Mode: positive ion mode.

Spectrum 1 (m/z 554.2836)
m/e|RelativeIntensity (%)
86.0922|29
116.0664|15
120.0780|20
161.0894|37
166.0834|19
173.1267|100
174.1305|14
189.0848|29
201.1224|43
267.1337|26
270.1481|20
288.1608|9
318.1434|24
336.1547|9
Likely formula C25H39N5O9 ([M+H]+, ion C25H40N5O9+). Estimated probability 0.87. RT = 223 s.
Peaks:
- 336.1547: C16H22N3O5+
- 270.1481: C17H20NO2+
- 267.1337: C13H19N2O4+
- 201.1224: C9H17N2O3+
Chance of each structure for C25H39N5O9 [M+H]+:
- 7% CC(C)CC(NC(=O)C(N)CO)C(=O)NC(CO)C(=O)NC(C(=O)NC(Cc1ccccc1)C(=O)O)C(C)O (in silico)
- 4% CCC(C)C(NC(=O)C(N)CO)C(=O)NC(CO)C(=O)NC(C(=O)NC(Cc1ccccc1)C(=O)O)C(C)O (in silico)
- 89% none of these

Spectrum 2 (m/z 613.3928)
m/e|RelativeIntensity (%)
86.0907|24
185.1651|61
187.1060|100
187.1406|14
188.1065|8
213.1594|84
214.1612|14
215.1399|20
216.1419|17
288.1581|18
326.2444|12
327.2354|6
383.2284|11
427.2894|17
Likely formula C29H52N6O8 ([M+H]+, ion C29H53N6O8+). Likely class: Polypeptides. Estimated probability 0.87. RT = 233 s.
Peaks:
- 383.2284: C18H31N4O5+
- 327.2354: C11H31N6O5+
- 326.2444: C17H32N3O3+
- 288.1581: C15H20N4O2+•
- 213.1594: C11H21N2O2+
- 185.1651: C10H21N2O+

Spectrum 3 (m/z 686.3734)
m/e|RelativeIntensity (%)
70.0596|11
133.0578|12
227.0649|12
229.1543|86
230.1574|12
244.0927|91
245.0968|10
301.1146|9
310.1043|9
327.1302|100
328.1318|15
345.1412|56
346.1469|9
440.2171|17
Likely formula C30H51N7O11 ([M+H]+, ion C30H52N7O11+). Estimated probability 0.80. RT = 241 s.
Peaks:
- 345.1412: C13H21N4O7+
- 327.1302: C13H19N4O6+
- 310.1043: C14H12N7O2+
- 301.1146: C11H17N4O6+
- 244.0927: C9H14N3O5+
- 229.1543: C11H21N2O3+
- 227.0649: C7H9N5O4+•

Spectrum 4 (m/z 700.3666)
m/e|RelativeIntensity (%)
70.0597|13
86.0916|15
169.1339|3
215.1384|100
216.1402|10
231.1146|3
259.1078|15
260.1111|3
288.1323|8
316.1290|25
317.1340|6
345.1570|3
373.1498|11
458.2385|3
Best ion formula, uncertain: C34H50N7O9+. Estimated probability 0.59. RT = 294 s.
Peaks:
- 316.1290: C16H18N3O4+
- 259.1078: C14H15N2O3+
- 215.1384: C10H19N2O3+
Chance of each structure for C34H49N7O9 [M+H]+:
- 11% CCC(C)C(NC(=O)CNC(=O)CNC(=O)C(Cc1ccccc1)NC(=O)C1CCC(=O)N1)C(=O)N1CCCC1C(=O)NC(C(=O)O)C(C)C (in silico)
- 3% CC(C)CC(NC(=O)CNC(=O)CNC(=O)C(Cc1ccccc1)NC(=O)C1CCC(=O)N1)C(=O)N1CCCC1C(=O)NC(C(=O)O)C(C)C (in silico)
- 86% none of these

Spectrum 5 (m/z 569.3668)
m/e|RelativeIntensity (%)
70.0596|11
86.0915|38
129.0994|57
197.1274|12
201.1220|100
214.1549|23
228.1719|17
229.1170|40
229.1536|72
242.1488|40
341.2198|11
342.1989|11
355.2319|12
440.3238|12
Likely formula C27H48N6O7 ([M+H]+, ion C27H49N6O7+). Estimated probability 0.71. RT = 315 s.
Peaks:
- 440.3238: C22H42N5O4+ (loss of C5H7NO3)
- 342.1989: C11H28N5O7+
- 341.2198: C18H31NO5+•
- 242.1488: C11H20N3O3+
- 229.1536: C11H21N2O3+
- 229.1170: C8H15N5O3+•
- 214.1549: C10H20N3O2+
- 197.1274: C10H17N2O2+

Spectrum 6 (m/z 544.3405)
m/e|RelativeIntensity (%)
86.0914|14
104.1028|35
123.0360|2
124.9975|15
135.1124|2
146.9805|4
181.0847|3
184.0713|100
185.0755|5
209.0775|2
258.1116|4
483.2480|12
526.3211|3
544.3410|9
Composition C28H51NO7P+; not identified further. A better scan would help confirm this. RT = 452 s

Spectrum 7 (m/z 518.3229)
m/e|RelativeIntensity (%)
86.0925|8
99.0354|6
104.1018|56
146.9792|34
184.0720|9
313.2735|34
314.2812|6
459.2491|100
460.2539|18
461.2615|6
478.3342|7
Likely the lipid LPC 16:0 (C24H50NO7P, [M+Na]+). Estimated probability 0.85. RT = 466 s.
Peaks:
- 459.2491: C21H41NaO7P+ (loss of C3H9N)
- 313.2735: C19H37O3+

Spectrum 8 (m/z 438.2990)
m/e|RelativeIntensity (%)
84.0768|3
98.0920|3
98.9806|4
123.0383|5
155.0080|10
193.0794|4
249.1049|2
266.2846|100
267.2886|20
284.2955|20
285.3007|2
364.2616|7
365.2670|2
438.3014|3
Likely the lipid LPE O-16:1 (C21H44NO6P, [M+H]+). This ion alone may not settle the call. Estimated probability 0.73. RT = 475 s.
Peaks:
- 438.3014: C21H45NO6P+ precursor
- 364.2616: C18H39NO4P+ (loss of C3H6O2)
- 284.2955: C18H38NO+ (loss of C3H7O5P)
- 266.2846: C18H36N+ (loss of C3H9O6P)

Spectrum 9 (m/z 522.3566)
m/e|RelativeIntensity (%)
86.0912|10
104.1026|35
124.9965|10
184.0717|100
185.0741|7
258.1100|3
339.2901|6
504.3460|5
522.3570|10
Composition C26H53NO7P+; not identified further. A better scan would help confirm this. RT = 478 s

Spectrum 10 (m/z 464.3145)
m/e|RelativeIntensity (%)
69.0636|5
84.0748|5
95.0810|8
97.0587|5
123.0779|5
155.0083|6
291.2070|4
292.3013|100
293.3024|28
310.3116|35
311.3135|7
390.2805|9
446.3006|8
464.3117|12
Composition C23H47NO6P+; not identified further. A better scan would help confirm this. RT = 486 s

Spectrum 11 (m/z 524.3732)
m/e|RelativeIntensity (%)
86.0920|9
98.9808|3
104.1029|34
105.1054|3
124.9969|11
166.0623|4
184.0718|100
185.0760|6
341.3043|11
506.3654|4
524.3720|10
Composition C26H55NO7P+; not identified further. A better scan would help confirm this. RT = 509 s

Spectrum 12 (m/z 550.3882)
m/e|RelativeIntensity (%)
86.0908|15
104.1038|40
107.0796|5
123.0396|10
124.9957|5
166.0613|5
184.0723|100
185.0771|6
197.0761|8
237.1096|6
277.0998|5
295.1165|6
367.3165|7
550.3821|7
A weak lead: LPC 20:1, C28H56NO7P, [M+H]+. The call may need more than this one scan. Estimated probability 0.59. RT = 519 s.
Peaks:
- 550.3821: C28H57NO7P+ precursor
- 184.0723: C5H15NO4P+

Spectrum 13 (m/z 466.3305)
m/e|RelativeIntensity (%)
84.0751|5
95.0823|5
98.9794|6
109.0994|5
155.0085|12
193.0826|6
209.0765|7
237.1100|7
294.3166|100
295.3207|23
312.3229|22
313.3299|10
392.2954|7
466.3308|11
Best ion formula, uncertain: C23H49NO6P+. This ion alone may not settle the call. RT = 521 s

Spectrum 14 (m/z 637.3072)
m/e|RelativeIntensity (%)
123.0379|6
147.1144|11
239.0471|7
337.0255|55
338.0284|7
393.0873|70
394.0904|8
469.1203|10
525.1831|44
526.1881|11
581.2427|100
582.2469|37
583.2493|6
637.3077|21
Best ion formula, uncertain: C33H51O8P2+. Estimated probability 0.58. RT = 596 s.
Peaks:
- 637.3077: C33H51O8P2+ precursor
- 581.2427: C29H43O8P2+ (loss of C4H8)
- 393.0873: C15H23O8P2+
- 337.0255: C18H10O5P+
- 239.0471: C11H12O4P+
Chance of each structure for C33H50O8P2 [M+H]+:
- 44% CC(C)(C)c1ccc(OP2(=O)OCC3(CO2)COP(=O)(Oc2ccc(C(C)(C)C)cc2C(C)(C)C)OC3)c(C(C)(C)C)c1
- 56% none of these

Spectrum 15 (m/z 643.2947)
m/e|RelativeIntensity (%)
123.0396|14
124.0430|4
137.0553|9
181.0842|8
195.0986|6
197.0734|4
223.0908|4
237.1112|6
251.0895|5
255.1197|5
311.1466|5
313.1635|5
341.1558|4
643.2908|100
Composition C33H50NaO7P2+; not identified further. This ion alone may not settle the call. RT = 667 s

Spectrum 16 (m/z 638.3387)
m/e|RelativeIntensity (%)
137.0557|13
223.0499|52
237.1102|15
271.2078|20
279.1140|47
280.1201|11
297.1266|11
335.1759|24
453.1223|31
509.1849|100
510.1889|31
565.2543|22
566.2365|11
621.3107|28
Likely formula C33H50O7P2 ([M+NH4]+, ion C33H54NO7P2+). Estimated probability 0.79. RT = 669 s.
Peaks:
- 621.3107: C33H51O7P2+ (loss of NH3)
- 509.1849: C25H35O7P2+ (loss of C8H19N)
- 453.1223: C21H27O7P2+ (loss of C12H27N)
- 335.1759: C19H28O3P+
- 297.1266: C22H17O+
- 279.1140: C15H20O3P+
- 223.0499: C4H17O6P2+
Chance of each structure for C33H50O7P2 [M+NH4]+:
- 54% CC(C)(C)c1ccc(OP2OCC3(CO2)COP(=O)(Oc2ccc(C(C)(C)C)cc2C(C)(C)C)OC3)c(C(C)(C)C)c1
- 46% none of these

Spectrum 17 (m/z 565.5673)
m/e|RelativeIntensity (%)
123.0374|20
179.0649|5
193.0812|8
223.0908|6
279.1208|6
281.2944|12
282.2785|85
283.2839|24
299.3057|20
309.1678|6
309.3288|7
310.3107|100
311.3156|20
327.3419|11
Best ion formula, uncertain: C36H73N2O2+. Estimated probability 0.79. RT = 721 s.
Peaks:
- 310.3107: C20H40NO+
- 299.3057: C18H39N2O+
- 282.2785: C18H36NO+
- 281.2944: C18H37N2+
Chance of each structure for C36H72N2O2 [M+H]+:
- 19% N-[2-(hexadecanoylamino)ethyl]octadecanamide, CCCCCCCCCCCCCCCCCC(=O)NCCNC(=O)CCCCCCCCCCCCCCC
- 10% N-[4-(hexadecanoylamino)butyl]hexadecanamide, CCCCCCCCCCCCCCCC(=O)NCCCCNC(=O)CCCCCCCCCCCCCCC
- 71% none of these

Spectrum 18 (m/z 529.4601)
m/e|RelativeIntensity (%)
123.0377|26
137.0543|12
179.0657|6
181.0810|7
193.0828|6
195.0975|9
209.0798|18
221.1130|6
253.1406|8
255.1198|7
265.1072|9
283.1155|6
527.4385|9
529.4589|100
Best ion formula, uncertain: C33H62NaO3+. This ion alone may not settle the call. RT = 723 s

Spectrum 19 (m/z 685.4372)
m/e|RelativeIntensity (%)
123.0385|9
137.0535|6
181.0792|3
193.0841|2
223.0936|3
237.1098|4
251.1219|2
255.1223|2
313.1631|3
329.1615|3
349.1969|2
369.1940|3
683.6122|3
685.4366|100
Best ion formula, uncertain: C42H63NaO4P+. This ion alone may not settle the call. RT = 822 s

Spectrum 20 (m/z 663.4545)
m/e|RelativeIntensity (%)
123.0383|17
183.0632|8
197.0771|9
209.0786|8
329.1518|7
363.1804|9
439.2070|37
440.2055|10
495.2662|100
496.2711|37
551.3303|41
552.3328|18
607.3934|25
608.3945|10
[M+H]+ of C42H63O4P; probably Tris(2,4-di-tert-butylphenyl)phosphate, CC(C)(C)c1ccc(OP(=O)(Oc2ccc(C(C)(C)C)cc2C(C)(C)C)Oc2ccc(C(C)(C)C)cc2C(C)(C)C)c(C(C)(C)C)c1 or a near isomer. RT = 824 s

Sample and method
Species: Homo sapiens
MS platform: maXis
Sample: clinical group: cystic fibrosis; material: sputum; extract: ethyl acetate and methanol; method: Bruker maXis Impact II, C18 reversed-phase LC-MS/MS
Data set: Longitudinal CF Sputum Samples
Accession: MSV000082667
